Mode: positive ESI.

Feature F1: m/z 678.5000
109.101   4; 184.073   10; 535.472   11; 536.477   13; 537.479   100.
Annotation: Likely inorganic or metal-containing ion. A better scan would help confirm this. Retention time: 1080 s.

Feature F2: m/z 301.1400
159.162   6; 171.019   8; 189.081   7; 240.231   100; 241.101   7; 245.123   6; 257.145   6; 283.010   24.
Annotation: Ion formula C16H22NaO4+; adduct and structure open. This ion alone may not settle the call. Retention time: 1075 s.

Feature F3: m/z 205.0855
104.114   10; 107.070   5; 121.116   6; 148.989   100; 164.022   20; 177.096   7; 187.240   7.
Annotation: Best ion formula, uncertain: C12H13O3+. A better scan would help confirm this. Much of the strong signal is not assigned to this ion. Retention time: 1064 s.

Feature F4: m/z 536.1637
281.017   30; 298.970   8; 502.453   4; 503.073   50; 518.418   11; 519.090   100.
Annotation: Likely siloxane background ion. A better scan would help confirm this. Retention time: 1103 s.

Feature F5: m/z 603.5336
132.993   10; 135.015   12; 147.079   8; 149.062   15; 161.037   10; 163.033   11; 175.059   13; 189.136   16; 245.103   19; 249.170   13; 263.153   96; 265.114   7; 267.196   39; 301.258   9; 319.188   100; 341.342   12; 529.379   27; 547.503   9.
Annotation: Ion formula C39H71O4+; adduct and structure open. A better scan would help confirm this. Retention time: 1037 s.

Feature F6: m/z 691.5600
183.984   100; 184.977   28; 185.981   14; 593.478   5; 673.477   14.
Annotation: Likely inorganic or metal-containing ion. A better scan would help confirm this. Retention time: 1029 s.

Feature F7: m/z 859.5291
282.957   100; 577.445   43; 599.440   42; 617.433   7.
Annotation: Best ion formula, uncertain: C43H81NaO13P+. A better scan would help confirm this. Retention time: 1002 s.

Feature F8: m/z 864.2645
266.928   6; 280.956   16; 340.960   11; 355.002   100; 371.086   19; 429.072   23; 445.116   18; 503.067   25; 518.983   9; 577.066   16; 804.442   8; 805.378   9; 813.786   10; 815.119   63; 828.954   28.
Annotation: Likely siloxane background ion. A better scan would help confirm this. Retention time: 1127 s.

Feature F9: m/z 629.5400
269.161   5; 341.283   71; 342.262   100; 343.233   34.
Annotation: Best ion formula, uncertain: C41H71O4+. What was isolated is the M+2 isotope of that ion. Retention time: 1021 s.

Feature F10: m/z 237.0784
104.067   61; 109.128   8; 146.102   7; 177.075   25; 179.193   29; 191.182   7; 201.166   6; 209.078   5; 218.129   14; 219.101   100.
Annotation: Best ion formula, uncertain: C12H14ClN2O+. A better scan would help confirm this. Much of the strong signal is not assigned to this ion. Retention time: 993 s.

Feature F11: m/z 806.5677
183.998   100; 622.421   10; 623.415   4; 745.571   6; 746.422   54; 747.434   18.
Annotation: Best ion formula, uncertain: C46H81NO8P+. Much of the strong signal is not assigned to this ion. Retention time: 1066 s.

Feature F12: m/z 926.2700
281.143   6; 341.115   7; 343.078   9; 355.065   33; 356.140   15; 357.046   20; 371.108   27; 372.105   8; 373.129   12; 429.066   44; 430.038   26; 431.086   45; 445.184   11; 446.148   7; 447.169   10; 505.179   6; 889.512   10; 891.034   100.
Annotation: Likely siloxane background ion. A better scan would help confirm this. Retention time: 1042 s.

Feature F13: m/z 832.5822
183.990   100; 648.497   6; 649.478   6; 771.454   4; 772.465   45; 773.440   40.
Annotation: Best ion formula, uncertain: C48H83NO8P+. A better scan would help confirm this. Much of the strong signal is not assigned to this ion. Retention time: 1122 s.

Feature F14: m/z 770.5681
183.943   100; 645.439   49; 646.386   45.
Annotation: Best ion formula, uncertain: C43H81NO8P+. A better scan would help confirm this. Much of the strong signal is not assigned to this ion. Retention time: 1084 s.

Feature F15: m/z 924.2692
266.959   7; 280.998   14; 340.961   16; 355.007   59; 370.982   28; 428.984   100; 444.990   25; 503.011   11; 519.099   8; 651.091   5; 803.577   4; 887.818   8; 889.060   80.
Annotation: Likely siloxane background ion. A better scan would help confirm this. Retention time: 1041 s.

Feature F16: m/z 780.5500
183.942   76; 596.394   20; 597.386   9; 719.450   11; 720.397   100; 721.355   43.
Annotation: Best ion formula, uncertain: C42H80NNaO8P+. Much of the strong signal is not assigned to this ion. Retention time: 1058 s.

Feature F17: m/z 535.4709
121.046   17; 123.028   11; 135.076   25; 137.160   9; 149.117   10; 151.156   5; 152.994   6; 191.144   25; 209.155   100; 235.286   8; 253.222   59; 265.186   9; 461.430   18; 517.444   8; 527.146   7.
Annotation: Ion formula C34H63O4+; adduct and structure open. A better scan would help confirm this. Retention time: 1077 s.

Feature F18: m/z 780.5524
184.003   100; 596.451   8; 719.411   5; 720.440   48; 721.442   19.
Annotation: Probably PC 36:5, C44H78NO8P, as [M+H]+. A better scan would help confirm this. Retention time: 1026 s.

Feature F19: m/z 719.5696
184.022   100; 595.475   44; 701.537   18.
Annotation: Best ion formula, uncertain: C39H80N2O7P+. A better scan would help confirm this. Retention time: 1050 s.

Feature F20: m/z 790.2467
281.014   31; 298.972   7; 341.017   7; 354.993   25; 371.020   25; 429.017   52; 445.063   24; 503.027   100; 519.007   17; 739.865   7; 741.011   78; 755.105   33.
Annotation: Likely siloxane background ion. A better scan would help confirm this. Retention time: 1018 s.

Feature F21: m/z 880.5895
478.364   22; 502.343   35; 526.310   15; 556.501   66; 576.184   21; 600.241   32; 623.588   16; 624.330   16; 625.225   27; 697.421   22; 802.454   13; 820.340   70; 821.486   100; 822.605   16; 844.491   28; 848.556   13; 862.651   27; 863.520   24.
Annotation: Best ion formula, uncertain: C45H87NO13P+. Much of the strong signal is not assigned to this ion. Retention time: 1032 s.

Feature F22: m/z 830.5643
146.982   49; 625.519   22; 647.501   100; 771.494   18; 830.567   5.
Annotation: Likely formula C46H82NO8P ([M+Na]+, ion C46H82NNaO8P+). Likely class: Glycerophospholipids. Retention time: 1126 s.
Assigned peaks: 830.567 C46H82NNaO8P+ (precursor); 771.494 C43H73NaO8P+ loss of C3H9N; 625.519 C41H69O4+; 146.982 C2H5NaO4P+

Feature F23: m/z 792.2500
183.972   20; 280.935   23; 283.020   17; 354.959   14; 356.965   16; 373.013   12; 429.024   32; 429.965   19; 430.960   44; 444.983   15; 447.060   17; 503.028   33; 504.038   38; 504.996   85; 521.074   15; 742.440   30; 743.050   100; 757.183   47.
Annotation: Likely siloxane background ion. A better scan would help confirm this. Retention time: 1019 s.

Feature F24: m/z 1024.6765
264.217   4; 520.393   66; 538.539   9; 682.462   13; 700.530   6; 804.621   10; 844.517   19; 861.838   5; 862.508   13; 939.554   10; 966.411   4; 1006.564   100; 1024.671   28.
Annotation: Best ion formula, uncertain: C52H98NO18+. A better scan would help confirm this. Much of the strong signal is not assigned to this ion. Retention time: 1060 s.

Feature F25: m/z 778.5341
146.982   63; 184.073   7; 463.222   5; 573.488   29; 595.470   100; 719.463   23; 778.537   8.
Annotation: Best ion formula, uncertain: C42H78NNaO8P+. Likely class: Glycerophospholipids. Retention time: 1071 s.
Assigned peaks: 778.537 C42H78NNaO8P+ (precursor); 719.463 C39H69NaO8P+ loss of C3H9N; 573.488 C37H65O4+; 463.222 C23H37NaO6P+; 146.982 C2H5NaO4P+

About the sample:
Instrument: LTQ Velos ETD
Run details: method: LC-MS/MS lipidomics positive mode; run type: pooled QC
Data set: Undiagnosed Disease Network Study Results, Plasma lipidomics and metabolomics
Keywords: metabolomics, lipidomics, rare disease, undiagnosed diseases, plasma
